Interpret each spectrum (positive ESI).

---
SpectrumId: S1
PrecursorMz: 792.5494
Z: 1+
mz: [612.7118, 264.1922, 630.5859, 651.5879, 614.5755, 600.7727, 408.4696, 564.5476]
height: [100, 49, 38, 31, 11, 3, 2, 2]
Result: Composition C45H79NO8P+; not identified further. A better scan would help confirm this. Eluted at 4277 s.

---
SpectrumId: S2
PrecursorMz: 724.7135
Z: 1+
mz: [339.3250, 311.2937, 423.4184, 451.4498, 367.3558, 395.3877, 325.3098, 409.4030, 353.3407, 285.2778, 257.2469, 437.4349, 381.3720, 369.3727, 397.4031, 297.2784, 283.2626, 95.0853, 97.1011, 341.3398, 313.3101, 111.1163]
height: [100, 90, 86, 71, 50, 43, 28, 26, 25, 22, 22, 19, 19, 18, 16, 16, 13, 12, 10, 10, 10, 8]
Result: Tentatively 2-hexadecanoyloxytetradecyl hexadecanoate, CCCCCCCCCCCCCCCC(=O)OCC(CCCCCCCCCCCC)OC(=O)CCCCCCCCCCCCCCC or a related isomer (C46H90O4, [M+NH4]+). Eluted at 4318 s.
Peak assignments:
- m/z 95.0853 C7H11+
- m/z 97.1011 C7H13+
- m/z 111.1163 C8H15+
- m/z 257.2469 C16H33O2+
- m/z 283.2626 C18H35O2+
- m/z 285.2778 C18H37O2+
- m/z 297.2784 C19H37O2+
- m/z 311.2937 C20H39O2+
- m/z 313.3101 C20H41O2+
- m/z 325.3098 C21H41O2+
- m/z 339.3250 C22H43O2+
- m/z 341.3398 C22H45O2+
- m/z 353.3407 C23H45O2+
- m/z 367.3558 C24H47O2+
- m/z 369.3727 C24H49O2+
- m/z 381.3720 C25H49O2+
- m/z 395.3877 C26H51O2+
- m/z 397.4031 C26H53O2+
- m/z 409.4030 C27H53O2+
- m/z 423.4184 C28H55O2+
- m/z 437.4349 C29H57O2+
- m/z 451.4498 C30H59O2+

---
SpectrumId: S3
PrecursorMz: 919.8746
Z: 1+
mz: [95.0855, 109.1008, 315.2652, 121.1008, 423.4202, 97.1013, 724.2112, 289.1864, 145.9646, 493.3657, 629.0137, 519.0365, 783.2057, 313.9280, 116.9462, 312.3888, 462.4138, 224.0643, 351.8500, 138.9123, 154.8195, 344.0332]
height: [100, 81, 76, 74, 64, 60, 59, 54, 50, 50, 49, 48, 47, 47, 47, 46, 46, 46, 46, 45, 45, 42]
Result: Best ion formula, uncertain: C58H115N2O5+. Eluted at 4309 s.

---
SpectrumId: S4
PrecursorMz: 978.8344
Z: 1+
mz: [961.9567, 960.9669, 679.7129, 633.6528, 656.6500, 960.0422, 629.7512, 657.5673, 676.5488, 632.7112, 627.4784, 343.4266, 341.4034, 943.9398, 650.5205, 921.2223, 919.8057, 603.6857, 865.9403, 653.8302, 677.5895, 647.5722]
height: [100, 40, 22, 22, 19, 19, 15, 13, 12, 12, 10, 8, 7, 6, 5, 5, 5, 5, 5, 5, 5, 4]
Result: Best ion formula, uncertain: C63H110NO6+. The selected precursor is its M+2 isotope peak. Eluted at 4274 s.

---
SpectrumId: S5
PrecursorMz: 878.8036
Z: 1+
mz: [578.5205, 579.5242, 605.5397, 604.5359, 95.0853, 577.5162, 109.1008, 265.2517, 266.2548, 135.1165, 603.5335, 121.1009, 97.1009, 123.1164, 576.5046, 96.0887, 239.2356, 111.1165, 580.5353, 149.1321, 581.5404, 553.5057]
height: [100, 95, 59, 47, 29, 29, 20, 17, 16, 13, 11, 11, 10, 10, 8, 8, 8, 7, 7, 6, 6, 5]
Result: Small ions: 149.1321 C11H17+, 135.1165 C10H15+, 123.1164 C9H15+, 121.1009 C9H13+, 111.1165 C8H15+, 109.1008 C8H13+, 97.1009 C7H13+, 95.0853 C7H11+. Eluted at 4288 s.

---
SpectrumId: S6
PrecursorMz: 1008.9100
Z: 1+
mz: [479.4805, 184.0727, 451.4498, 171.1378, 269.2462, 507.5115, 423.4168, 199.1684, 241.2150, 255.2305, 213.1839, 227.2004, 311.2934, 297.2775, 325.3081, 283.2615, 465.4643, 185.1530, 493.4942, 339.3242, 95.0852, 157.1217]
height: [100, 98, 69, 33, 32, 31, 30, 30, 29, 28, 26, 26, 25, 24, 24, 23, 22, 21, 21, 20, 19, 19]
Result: Small ions: 171.1378 C10H19O2+, 95.0852 C7H11+. Eluted at 4292 s.

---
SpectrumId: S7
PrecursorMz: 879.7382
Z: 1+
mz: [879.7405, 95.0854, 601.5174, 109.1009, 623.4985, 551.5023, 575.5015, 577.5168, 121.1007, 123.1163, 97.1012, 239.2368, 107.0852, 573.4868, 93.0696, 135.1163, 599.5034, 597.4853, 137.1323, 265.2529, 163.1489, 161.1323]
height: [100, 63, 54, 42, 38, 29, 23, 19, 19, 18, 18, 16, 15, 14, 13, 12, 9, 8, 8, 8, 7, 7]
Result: Best ion formula, uncertain: C57H99O6+. Eluted at 4257 s.
Peak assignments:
- m/z 93.0696 C7H9+
- m/z 95.0854 C7H11+
- m/z 97.1012 C7H13+
- m/z 107.0852 C8H11+
- m/z 109.1009 C8H13+
- m/z 121.1007 C9H13+
- m/z 123.1163 C9H15+
- m/z 135.1163 C10H15+
- m/z 137.1323 C10H17+
- m/z 161.1323 C12H17+
- m/z 239.2368 C16H31O+
- m/z 265.2529 C18H33O+
- m/z 551.5023 C35H67O4+
- m/z 573.4868 C37H65O4+
- m/z 575.5015 C37H67O4+
- m/z 577.5168 C37H69O4+
- m/z 597.4853 C39H65O4+
- m/z 599.5034 C39H67O4+
- m/z 601.5174 C39H69O4+
- m/z 879.7405 C57H99O6+ precursor

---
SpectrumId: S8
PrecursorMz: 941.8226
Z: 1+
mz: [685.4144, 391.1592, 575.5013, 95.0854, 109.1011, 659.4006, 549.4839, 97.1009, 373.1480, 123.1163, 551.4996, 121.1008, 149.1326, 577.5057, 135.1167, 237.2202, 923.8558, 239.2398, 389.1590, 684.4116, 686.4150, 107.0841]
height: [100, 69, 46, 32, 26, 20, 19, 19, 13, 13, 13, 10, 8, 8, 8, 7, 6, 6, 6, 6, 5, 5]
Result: Best ion formula, uncertain: C59H109N2O6+. This ion alone may not settle the call. Eluted at 4285 s.

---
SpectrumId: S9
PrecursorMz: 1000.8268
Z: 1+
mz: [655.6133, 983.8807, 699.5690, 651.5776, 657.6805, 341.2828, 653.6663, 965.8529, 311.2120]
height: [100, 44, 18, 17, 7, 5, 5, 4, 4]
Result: Best ion formula, uncertain: C65H110NO6+. Eluted at 4251 s.
Peak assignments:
- m/z 341.2828 C24H37O+
- m/z 655.6133 C48H79+
- m/z 699.5690 C48H75O3+

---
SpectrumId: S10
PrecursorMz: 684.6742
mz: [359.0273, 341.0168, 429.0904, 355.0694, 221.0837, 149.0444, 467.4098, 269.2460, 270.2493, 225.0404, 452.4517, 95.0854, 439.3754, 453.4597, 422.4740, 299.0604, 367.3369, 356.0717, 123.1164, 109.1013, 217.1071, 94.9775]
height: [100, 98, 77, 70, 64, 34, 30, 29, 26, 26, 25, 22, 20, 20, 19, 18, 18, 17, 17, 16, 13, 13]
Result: Reads as siloxane background ion. Eluted at 4250 s.

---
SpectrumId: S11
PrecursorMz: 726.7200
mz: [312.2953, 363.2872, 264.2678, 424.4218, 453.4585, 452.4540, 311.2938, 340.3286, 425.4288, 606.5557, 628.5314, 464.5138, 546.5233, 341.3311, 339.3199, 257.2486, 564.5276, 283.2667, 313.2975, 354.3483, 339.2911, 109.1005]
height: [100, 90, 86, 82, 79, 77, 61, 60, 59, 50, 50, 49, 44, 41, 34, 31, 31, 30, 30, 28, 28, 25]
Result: Best ion formula, uncertain: C46H94NO4+. The selected precursor is its M+2 isotope peak. Eluted at 4319 s.

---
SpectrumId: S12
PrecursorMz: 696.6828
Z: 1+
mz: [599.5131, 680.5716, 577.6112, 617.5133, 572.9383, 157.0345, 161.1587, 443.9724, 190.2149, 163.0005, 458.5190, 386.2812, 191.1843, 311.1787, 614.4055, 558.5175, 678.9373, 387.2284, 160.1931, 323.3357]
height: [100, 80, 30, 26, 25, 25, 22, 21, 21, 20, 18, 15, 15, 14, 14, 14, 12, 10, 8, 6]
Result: Best ion formula, uncertain: C44H90NO4+. A better scan would help confirm this. Eluted at 4266 s.

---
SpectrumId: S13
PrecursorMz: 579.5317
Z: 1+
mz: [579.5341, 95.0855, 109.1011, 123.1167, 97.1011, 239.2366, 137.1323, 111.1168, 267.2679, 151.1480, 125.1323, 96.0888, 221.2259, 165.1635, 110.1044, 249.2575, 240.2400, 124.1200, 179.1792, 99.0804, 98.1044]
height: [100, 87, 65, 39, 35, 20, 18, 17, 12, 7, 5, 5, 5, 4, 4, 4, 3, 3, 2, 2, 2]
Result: Best ion formula, uncertain: C37H71O4+. Eluted at 4327 s.
Peak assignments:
- m/z 95.0855 C7H11+
- m/z 97.1011 C7H13+
- m/z 109.1011 C8H13+
- m/z 111.1168 C8H15+
- m/z 123.1167 C9H15+
- m/z 125.1323 C9H17+
- m/z 137.1323 C10H17+
- m/z 151.1480 C11H19+
- m/z 165.1635 C12H21+
- m/z 221.2259 C16H29+
- m/z 239.2366 C16H31O+
- m/z 249.2575 C18H33+
- m/z 267.2679 C18H35O+
- m/z 579.5341 C37H71O4+ precursor

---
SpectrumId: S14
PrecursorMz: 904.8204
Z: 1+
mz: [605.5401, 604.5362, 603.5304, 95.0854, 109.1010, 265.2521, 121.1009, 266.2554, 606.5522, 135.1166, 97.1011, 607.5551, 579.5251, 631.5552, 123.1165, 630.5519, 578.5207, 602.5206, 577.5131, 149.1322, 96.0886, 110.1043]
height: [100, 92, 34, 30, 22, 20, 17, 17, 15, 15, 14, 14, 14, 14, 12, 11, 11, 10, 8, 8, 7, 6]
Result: Composition C57H108NO6+; not identified further. The selected precursor is its M+2 isotope peak. Eluted at 4289 s.

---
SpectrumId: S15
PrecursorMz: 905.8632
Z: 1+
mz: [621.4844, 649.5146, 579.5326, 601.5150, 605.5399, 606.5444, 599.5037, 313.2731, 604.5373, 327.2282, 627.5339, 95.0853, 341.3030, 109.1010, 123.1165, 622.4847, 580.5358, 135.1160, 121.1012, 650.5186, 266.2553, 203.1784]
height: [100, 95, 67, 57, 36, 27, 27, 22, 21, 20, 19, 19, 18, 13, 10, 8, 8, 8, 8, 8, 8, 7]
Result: Best ion formula, uncertain: C57H113N2O5+. This ion alone may not settle the call. Eluted at 4286 s.

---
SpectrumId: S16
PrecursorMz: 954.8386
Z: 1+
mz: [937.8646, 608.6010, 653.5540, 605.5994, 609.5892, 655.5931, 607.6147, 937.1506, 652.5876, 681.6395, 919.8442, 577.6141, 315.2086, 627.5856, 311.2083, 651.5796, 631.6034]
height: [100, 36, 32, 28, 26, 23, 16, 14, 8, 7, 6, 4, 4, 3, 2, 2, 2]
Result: Composition C61H112NO6+; not identified further. A better scan would help confirm this. Eluted at 4311 s.

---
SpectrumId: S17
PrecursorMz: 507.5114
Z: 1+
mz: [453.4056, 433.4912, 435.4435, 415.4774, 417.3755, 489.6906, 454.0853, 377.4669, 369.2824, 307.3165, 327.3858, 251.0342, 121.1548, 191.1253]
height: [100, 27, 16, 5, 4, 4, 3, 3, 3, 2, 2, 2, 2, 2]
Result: Best ion formula, uncertain: C34H67O2+. A better scan would help confirm this. Much of the strong signal is not assigned to this ion. Eluted at 4262 s.

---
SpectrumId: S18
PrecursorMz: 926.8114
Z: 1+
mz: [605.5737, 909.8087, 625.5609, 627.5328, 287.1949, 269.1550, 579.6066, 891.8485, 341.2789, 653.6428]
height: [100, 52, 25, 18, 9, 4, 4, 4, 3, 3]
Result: Best ion formula, uncertain: C59H108NO6+. Eluted at 4288 s.
Peak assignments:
- m/z 627.5328 C41H71O4+
- m/z 909.8087 C59H107NO5+•

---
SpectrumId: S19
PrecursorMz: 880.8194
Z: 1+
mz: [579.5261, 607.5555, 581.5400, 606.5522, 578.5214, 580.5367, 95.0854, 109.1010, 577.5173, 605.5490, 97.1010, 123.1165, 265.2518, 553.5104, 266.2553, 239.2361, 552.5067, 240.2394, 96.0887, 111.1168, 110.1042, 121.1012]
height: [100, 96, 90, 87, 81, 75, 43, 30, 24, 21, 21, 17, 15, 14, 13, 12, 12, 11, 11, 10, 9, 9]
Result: Small ions: 123.1165 C9H15+, 121.1012 C9H13+, 111.1168 C8H15+, 109.1010 C8H13+, 97.1010 C7H13+, 95.0854 C7H11+. Eluted at 4325 s.

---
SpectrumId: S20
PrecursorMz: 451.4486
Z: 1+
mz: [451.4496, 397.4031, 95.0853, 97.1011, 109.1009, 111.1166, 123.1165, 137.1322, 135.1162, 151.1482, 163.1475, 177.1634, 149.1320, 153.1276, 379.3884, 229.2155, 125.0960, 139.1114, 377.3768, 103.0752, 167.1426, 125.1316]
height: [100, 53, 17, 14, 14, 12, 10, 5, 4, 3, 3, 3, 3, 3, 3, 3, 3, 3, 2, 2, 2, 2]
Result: Formula candidates: C30H59O2+, score 0.88. Assuming C30H59O2+: fragments: 397.4031 C26H53O2+, 377.3768 C26H49O+, 229.2155 C14H29O2+, 177.1634 C13H21+, 167.1426 C11H19O+, 163.1475 C12H19+, 153.1276 C10H17O+, 151.1482 C11H19+, 149.1320 C11H17+, 139.1114 C9H15O+, 137.1322 C10H17+, 135.1162 C10H15+, 125.1316 C9H17+, 125.0960 C8H13O+, 123.1165 C9H15+, 111.1166 C8H15+, 109.1009 C8H13+, 103.0752 C5H11O2+, 97.1011 C7H13+, 95.0853 C7H11+. Eluted at 4256 s.

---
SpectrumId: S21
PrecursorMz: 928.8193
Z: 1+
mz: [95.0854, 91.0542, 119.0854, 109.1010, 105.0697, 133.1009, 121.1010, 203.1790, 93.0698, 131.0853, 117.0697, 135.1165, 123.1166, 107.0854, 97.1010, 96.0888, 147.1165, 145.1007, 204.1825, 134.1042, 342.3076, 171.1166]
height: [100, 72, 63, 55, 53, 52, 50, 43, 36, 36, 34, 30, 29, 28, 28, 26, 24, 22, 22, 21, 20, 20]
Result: Best ion formula, uncertain: C59H108NO6+. Eluted at 4280 s.

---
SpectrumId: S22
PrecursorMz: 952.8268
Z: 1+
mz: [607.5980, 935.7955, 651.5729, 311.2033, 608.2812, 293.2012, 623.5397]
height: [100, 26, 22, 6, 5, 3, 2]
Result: Best ion formula, uncertain: C61H110NO6+. Eluted at 4307 s.
Peak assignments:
- m/z 607.5980 C40H79O3+
- m/z 651.5729 C44H75O3+

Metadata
Organism: Mus musculus
Acquired on: LTQ Orbitrap Velos
Extract: MPLEx chloroform/methanol, lipid phase
Material: brain cortex
Method: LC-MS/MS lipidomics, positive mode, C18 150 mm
Time: 6 days
Treatment: wild-type West Nile virus
Strain: C57BL/6J
Data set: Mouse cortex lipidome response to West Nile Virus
